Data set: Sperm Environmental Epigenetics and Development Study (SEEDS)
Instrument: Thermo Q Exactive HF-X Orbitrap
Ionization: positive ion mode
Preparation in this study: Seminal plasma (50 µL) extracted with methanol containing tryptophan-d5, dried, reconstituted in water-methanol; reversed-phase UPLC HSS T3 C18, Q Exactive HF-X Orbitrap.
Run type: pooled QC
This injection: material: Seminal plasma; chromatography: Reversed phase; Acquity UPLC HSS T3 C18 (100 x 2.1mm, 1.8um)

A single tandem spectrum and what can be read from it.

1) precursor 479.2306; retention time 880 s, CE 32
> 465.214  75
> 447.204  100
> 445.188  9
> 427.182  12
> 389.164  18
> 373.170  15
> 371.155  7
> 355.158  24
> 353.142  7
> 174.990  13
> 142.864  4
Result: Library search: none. Candidate ion formulas, none certain: C29H32N2NaO3+ (81% of fragment height). Precursor loses CH4O to 447.204.
